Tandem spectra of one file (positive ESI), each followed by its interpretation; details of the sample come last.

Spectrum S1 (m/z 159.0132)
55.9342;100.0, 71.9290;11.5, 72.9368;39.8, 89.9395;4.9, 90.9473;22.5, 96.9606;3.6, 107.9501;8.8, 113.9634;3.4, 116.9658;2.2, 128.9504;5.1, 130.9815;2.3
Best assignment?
Reads as inorganic or metal-containing ion. Confidence 0.80. Observed at 73 s.

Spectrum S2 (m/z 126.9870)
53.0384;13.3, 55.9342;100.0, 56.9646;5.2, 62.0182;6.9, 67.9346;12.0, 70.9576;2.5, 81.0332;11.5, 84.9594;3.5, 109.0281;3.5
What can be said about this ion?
No annotation. Observed at 74 s.

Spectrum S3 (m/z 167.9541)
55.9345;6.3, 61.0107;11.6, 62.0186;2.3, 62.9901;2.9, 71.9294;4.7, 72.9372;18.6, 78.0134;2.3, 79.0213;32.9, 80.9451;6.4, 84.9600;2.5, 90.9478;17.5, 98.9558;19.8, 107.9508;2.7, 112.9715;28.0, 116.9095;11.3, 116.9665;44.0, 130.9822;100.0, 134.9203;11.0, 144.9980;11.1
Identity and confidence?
Reads as inorganic or metal-containing ion. Confidence 0.80. Observed at 71 s.

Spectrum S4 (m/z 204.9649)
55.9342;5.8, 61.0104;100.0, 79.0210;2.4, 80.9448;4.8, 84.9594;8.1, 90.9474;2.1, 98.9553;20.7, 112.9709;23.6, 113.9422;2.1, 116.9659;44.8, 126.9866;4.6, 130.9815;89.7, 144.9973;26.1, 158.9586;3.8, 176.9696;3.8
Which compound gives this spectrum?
Reads as inorganic or metal-containing ion. Confidence 0.80. Observed at 71 s.

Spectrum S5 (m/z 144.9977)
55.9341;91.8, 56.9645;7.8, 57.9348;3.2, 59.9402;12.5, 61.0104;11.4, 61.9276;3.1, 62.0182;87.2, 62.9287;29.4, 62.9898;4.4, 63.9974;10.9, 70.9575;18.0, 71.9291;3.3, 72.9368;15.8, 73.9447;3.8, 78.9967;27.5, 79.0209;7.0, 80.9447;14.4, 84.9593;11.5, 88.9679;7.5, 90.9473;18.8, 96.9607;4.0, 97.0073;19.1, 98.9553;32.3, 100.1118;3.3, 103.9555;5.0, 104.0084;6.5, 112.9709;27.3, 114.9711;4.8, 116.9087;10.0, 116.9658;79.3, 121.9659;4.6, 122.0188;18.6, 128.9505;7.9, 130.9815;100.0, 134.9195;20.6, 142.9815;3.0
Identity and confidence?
Reads as inorganic or metal-containing ion. Confidence 0.80. Observed at 71 s.

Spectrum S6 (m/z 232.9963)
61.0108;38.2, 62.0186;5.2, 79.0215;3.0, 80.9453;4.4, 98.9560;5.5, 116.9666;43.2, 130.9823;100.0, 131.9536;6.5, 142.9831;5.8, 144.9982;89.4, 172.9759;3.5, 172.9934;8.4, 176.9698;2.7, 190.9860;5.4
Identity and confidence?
Reads as inorganic or metal-containing ion. Confidence 0.80. Observed at 73 s.

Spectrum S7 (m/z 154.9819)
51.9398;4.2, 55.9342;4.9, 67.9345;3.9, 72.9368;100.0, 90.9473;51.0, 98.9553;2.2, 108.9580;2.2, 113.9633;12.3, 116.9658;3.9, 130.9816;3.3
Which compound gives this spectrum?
Reads as inorganic or metal-containing ion. Confidence 0.80. Observed at 74 s.

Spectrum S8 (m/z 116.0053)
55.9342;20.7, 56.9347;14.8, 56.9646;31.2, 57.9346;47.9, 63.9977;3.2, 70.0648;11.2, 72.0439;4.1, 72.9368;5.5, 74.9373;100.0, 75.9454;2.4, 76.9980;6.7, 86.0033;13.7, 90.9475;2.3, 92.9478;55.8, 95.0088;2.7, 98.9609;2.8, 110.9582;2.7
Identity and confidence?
Reads as inorganic or metal-containing ion. Confidence 0.80. Observed at 70 s.

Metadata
Sample: method: Orbitrap ID-X, LC-MS/MS; run type: blank
Project: MZmine-GNPS FBMN-IIMN Workshop Prague 2021 Raw and Processeed Data
